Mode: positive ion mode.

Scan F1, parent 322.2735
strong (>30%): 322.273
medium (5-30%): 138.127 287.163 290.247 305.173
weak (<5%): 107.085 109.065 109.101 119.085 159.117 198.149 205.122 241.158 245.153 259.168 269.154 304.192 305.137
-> Ion C20H36NO2+, likely [M+H]+ of C20H35NO2; structure open. Confidence 0.87. Eluted at 475 s.
Annotated peaks: 322.273 precursor; 290.247 C19H32NO+ loss of CH4O; 198.149 C11H20NO2+; 159.117 C12H15+; 138.127 C9H16N+; 119.085 C9H11+; 109.101 C8H13+; 109.065 C7H9O+; 107.085 C8H11+

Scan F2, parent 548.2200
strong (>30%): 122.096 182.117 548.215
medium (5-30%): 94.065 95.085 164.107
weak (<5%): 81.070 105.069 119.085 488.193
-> Formula candidates: C20H38NO16+ (94% of fragment height). Fragments with one fitting formula: 164.107 C10H14NO+, 122.096 C8H12N+, 95.085 C7H11+, 94.065 C6H8N+. Eluted at 472 s.

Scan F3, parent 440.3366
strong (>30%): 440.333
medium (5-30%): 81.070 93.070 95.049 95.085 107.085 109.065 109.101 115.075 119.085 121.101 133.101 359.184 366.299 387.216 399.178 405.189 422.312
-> Formula candidates: C25H46NO5+ (71% of fragment height). Fragments with one fitting formula: 119.085 C9H11+, 115.075 C6H11O2+, 109.101 C8H13+, 109.065 C7H9O+, 107.085 C8H11+, 95.085 C7H11+, 95.049 C6H7O+, 93.070 C7H9+, 81.070 C6H9+. Eluted at 488 s.

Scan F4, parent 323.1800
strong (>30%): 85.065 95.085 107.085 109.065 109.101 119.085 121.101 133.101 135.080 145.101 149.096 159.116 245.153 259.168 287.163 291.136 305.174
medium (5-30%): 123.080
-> Fragments with one fitting formula: 159.116 C12H15+, 149.096 C10H13O+, 135.080 C9H11O+, 123.080 C8H11O+, 119.085 C9H11+, 109.101 C8H13+, 109.065 C7H9O+, 107.085 C8H11+, 95.085 C7H11+, 85.065 C5H9O+. Eluted at 468 s.

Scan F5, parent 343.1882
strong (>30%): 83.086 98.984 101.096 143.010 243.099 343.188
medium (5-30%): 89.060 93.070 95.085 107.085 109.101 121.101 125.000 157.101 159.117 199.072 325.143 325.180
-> Tentatively bis(2-butoxyethyl) 2-hydroxyethyl phosphate, CCCCOCCOP(=O)(OCCO)OCCOCCCC (C14H31O7P, [M+H]+). Confidence 0.59. Eluted at 488 s.
Candidates for C14H31O7P [M+H]+, with the chance of each: bis(2-butoxyethyl) 2-hydroxyethyl phosphate, CCCCOCCOP(=O)(OCCO)OCCOCCCC (0.59); CCCCOCCOCCOP(=O)(O)OCCOCCCC (in silico) (0.05); not listed (0.36)
Annotated peaks: 343.188 precursor; 243.099 C8H20O6P+; 199.072 C6H16O5P+; 159.117 C12H15+; 157.101 C12H13+; 143.010 C2H8O5P+; 125.000 C2H6O4P+; 109.101 C8H13+; 107.085 C8H11+; 101.096 C6H13O+; 98.984 H4O4P+; 95.085 C7H11+; 93.070 C7H9+; 89.060 C4H9O2+; 83.086 C6H11+

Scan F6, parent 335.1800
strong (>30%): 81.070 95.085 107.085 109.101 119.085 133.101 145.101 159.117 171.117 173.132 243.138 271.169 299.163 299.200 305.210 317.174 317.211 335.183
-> Probably not a sample metabolite as such: calcium adduct ion, CaC14H33NO3S+. Confidence 0.54. Eluted at 482 s.

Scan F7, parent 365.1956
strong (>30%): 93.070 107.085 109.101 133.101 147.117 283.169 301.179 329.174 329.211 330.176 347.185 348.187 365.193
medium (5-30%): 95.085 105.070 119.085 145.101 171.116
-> Neutral losses: H2O to 347.185, 2 H2O to 329.174, CH2O2 + H2O to 301.179. Fragments with one fitting formula: 171.116 C13H15+, 147.117 C11H15+, 119.085 C9H11+, 109.101 C8H13+, 107.085 C8H11+, 105.070 C8H9+, 95.085 C7H11+, 93.070 C7H9+. Eluted at 481 s.

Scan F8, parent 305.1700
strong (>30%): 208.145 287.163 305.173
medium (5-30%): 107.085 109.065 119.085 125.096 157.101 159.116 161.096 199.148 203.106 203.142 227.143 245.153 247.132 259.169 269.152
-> Fragments with one fitting formula: 125.096 C8H13O+, 109.065 C7H9O+, 107.085 C8H11+. Eluted at 490 s.

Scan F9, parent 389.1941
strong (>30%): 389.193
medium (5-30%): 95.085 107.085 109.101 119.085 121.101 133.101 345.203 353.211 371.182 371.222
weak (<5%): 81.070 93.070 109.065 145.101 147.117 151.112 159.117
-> Neutral losses: CO2 to 345.203. Fragments with one fitting formula: 159.117 C12H15+, 151.112 C10H15O+, 147.117 C11H15+, 119.085 C9H11+, 109.101 C8H13+, 109.065 C7H9O+, 107.085 C8H11+, 95.085 C7H11+, 93.070 C7H9+, 81.070 C6H9+. Eluted at 496 s.

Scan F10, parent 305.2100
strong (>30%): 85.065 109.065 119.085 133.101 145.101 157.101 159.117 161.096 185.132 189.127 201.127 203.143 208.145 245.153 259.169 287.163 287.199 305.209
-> Ion formula probably C19H29O3+. May be an in-source fragment. Confidence 0.69. Eluted at 488 s.
Annotated peaks: 305.209 precursor; 287.199 C19H27O2+ loss of H2O; 259.169 C17H23O2+ loss of C2H6O; 245.153 C16H21O2+ loss of C3H8O; 208.145 C13H20O2+•; 203.143 C14H19O+; 201.127 C14H17O+; 189.127 C13H17O+; 185.132 C14H17+; 161.096 C11H13O+; 159.117 C12H15+; 157.101 C12H13+; 119.085 C9H11+; 109.065 C7H9O+; 85.065 C5H9O+

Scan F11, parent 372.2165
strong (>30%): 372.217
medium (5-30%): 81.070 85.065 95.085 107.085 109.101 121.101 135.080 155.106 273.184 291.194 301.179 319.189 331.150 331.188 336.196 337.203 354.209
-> Ion formula probably C22H30NO4+. Confidence 0.72. Eluted at 493 s.
Annotated peaks: 372.217 precursor; 337.203 C22H27NO2+•; 336.196 C22H26NO2+ loss of 2 H2O; 331.188 C20H27O4+ loss of C2H3N; 319.189 C19H27O4+ loss of C3H3N; 301.179 C19H25O3+ loss of C3H5NO; 291.194 C18H27O3+ loss of C4H3NO; 273.184 C18H25O2+ loss of C4H5NO2; 155.106 C9H15O2+; 135.080 C9H11O+; 109.101 C8H13+; 107.085 C8H11+; 95.085 C7H11+; 85.065 C5H9O+; 81.070 C6H9+

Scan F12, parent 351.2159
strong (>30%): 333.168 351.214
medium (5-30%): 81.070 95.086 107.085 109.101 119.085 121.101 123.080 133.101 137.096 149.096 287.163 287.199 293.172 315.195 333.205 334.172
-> Ion C20H31O5+, likely [M+H]+ of C20H30O5; structure open. Confidence 0.82. Eluted at 481 s.
Annotated peaks: 351.214 precursor; 333.205 C20H29O4+ loss of H2O; 315.195 C20H27O3+ loss of 2 H2O; 287.199 C19H27O2+ loss of CH2O2 + H2O; 287.163 C18H23O3+ loss of C2H8O2; 149.096 C10H13O+; 137.096 C9H13O+; 123.080 C8H11O+; 119.085 C9H11+; 109.101 C8H13+; 107.085 C8H11+; 95.086 C7H11+; 81.070 C6H9+

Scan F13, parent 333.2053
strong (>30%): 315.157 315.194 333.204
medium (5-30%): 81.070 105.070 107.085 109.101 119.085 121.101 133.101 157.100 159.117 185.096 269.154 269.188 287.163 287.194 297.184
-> Ion C20H29O4+, likely [M+H]+ of C20H28O4; structure open. Confidence 0.86. Eluted at 493 s.
Annotated peaks: 333.204 precursor; 315.194 C20H27O3+ loss of H2O; 297.184 C20H25O2+ loss of 2 H2O; 287.163 C18H23O3+ loss of C2H6O; 269.154 C18H21O2+ loss of C2H8O2; 185.096 C13H13O+; 159.117 C12H15+; 157.100 C12H13+; 119.085 C9H11+; 109.101 C8H13+; 107.085 C8H11+; 105.070 C8H9+; 81.070 C6H9+

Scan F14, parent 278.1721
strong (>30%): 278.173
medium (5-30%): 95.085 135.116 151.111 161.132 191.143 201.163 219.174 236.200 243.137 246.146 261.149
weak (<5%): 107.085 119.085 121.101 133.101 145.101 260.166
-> Neutral losses: CH4O to 246.146. Fragments with one fitting formula: 135.116 C10H15+, 107.085 C8H11+, 95.085 C7H11+. Eluted at 477 s.

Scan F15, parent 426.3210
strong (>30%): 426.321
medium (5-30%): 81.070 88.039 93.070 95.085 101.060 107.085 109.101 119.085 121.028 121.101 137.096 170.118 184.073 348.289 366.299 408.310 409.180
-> Neutral losses: H2O to 408.310, C2H4O2 to 366.299. Fragments with one fitting formula: 170.118 C9H16NO2+, 137.096 C9H13O+, 119.085 C9H11+, 109.101 C8H13+, 107.085 C8H11+, 101.060 C5H9O2+, 95.085 C7H11+, 93.070 C7H9+, 88.039 C3H6NO2+, 81.070 C6H9+. Eluted at 471 s.

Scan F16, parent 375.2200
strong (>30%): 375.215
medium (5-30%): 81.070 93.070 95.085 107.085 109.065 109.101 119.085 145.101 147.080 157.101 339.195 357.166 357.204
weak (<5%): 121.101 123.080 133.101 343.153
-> Fragments with one fitting formula: 157.101 C12H13+, 123.080 C8H11O+, 119.085 C9H11+, 109.101 C8H13+, 109.065 C7H9O+, 107.085 C8H11+, 95.085 C7H11+, 93.070 C7H9+, 81.070 C6H9+. Eluted at 494 s.

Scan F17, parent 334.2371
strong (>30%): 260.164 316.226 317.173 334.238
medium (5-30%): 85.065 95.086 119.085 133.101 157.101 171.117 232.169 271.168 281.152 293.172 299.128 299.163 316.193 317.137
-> Ion C20H32NO3+, likely [M+H]+ of C20H31NO3; structure open. Confidence 0.71. Eluted at 475 s.
Annotated peaks: 334.238 precursor; 316.226 C20H30NO2+ loss of H2O; 271.168 C18H23O2+ loss of C2H9NO; 260.164 C16H22NO2+ loss of C4H10O; 232.169 C15H22NO+; 171.117 C13H15+; 157.101 C12H13+; 119.085 C9H11+; 95.086 C7H11+; 85.065 C5H9O+

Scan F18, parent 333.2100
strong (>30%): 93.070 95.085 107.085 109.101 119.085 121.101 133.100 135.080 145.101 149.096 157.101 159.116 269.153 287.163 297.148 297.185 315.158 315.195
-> Fragments with one fitting formula: 159.116 C12H15+, 157.101 C12H13+, 119.085 C9H11+, 109.101 C8H13+, 107.085 C8H11+, 95.085 C7H11+, 93.070 C7H9+. Eluted at 477 s.

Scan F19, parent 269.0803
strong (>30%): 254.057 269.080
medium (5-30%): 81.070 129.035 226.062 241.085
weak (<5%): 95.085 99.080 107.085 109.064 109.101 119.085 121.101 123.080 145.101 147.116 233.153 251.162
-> Ion C16H13O4+, likely [M+H]+ of C16H12O4; structure open. Confidence 0.85. Eluted at 469 s.
Annotated peaks: 269.080 precursor; 254.057 C15H10O4+•; 241.085 C15H13O3+ loss of CO; 226.062 C14H10O3+•

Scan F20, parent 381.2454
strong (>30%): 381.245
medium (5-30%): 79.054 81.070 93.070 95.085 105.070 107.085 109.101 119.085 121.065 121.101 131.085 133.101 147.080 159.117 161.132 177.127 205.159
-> Formula candidates: C22H37O3S+ (100% of fragment height). Under C22H37O3S+: peaks explained: 205.159 C14H21O+, 177.127 C12H17O+, 161.132 C12H17+, 159.117 C12H15+, 147.080 C10H11O+, 131.085 C10H11+, 121.065 C8H9O+, 119.085 C9H11+, 109.101 C8H13+, 107.085 C8H11+, 105.070 C8H9+, 95.085 C7H11+, 93.070 C7H9+, 81.070 C6H9+, 79.054 C6H7+. Eluted at 492 s.

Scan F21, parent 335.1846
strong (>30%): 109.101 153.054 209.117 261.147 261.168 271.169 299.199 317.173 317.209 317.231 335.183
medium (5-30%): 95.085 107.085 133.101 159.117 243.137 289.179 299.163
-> Ion formula C19H27O5+; adduct and structure open. Confidence 1.00. Eluted at 474 s.
Annotated peaks: 335.183 precursor; 317.173 C19H25O4+ loss of H2O; 299.163 C19H23O3+ loss of 2 H2O; 289.179 C18H25O3+ loss of CH2O2; 271.169 C18H23O2+ loss of CH2O2 + H2O; 261.147 C16H21O3+ loss of C3H6O2; 243.137 C16H19O2+ loss of C3H8O3; 209.117 C12H17O3+; 159.117 C12H15+; 153.054 C8H9O3+; 109.101 C8H13+; 107.085 C8H11+; 95.085 C7H11+

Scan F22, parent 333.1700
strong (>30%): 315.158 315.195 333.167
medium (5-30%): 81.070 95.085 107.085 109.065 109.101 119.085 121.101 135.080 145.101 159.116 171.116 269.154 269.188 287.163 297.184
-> Ion formula C19H25O5+; adduct and structure open. Confidence 1.00. Eluted at 478 s.
Annotated peaks: 333.167 precursor; 315.158 C19H23O4+ loss of H2O; 287.163 C18H23O3+ loss of CH2O2; 269.154 C18H21O2+ loss of CH2O2 + H2O; 171.116 C13H15+; 159.116 C12H15+; 135.080 C9H11O+; 119.085 C9H11+; 109.101 C8H13+; 109.065 C7H9O+; 107.085 C8H11+; 95.085 C7H11+; 81.070 C6H9+

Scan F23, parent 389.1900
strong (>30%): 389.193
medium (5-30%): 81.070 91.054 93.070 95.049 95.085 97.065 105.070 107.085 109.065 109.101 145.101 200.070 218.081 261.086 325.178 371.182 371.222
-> Fragments with one fitting formula: 109.101 C8H13+, 109.065 C7H9O+, 107.085 C8H11+, 105.070 C8H9+, 97.065 C6H9O+, 95.085 C7H11+, 95.049 C6H7O+, 93.070 C7H9+, 91.054 C7H7+, 81.070 C6H9+. Eluted at 463 s.

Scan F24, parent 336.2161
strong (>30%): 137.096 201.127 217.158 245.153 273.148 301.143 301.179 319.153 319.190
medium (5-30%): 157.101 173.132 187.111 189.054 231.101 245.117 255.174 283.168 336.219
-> Ion C19H30NO4+, likely [M+NH4]+ of C19H26O4; structure open. Confidence 0.94. Eluted at 468 s.
Annotated peaks: 336.219 precursor; 319.190 C19H27O4+ loss of NH3; 301.179 C19H25O3+ loss of H2O + NH3; 283.168 C19H23O2+ loss of 2 H2O + NH3; 273.148 C17H21O3+ loss of C2H9NO; 255.174 C18H23O+ loss of CH7NO3; 245.153 C16H21O2+ loss of C3H9NO2; 217.158 C15H21O+; 201.127 C14H17O+; 187.111 C13H15O+; 173.132 C13H17+; 157.101 C12H13+; 137.096 C9H13O+

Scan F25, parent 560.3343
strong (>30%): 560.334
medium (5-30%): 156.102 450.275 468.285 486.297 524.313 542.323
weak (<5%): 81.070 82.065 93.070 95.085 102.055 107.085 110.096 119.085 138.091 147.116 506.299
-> Formula candidates: C28H51NO8P+ (100% of fragment height); C35H46NO5+ (95% of fragment height). The first would be C28H50NO8P as [M+H]+. Under C28H51NO8P+: fragment formulas: 542.323 C28H49NO7P+, 524.313 C28H47NO6P+, 486.297 C25H45NO6P+, 468.285 C25H43NO5P+, 450.275 C25H41NO4P+, 156.102 C8H14NO2+, 147.116 C11H15+, 138.091 C8H12NO+, 119.085 C9H11+, 110.096 C7H12N+, 107.085 C8H11+, 102.055 C4H8NO2+, 95.085 C7H11+, 93.070 C7H9+, 82.065 C5H8N+, 81.070 C6H9+. Neutral losses: H2O to 542.323, 2 H2O to 524.313. Eluted at 469 s.
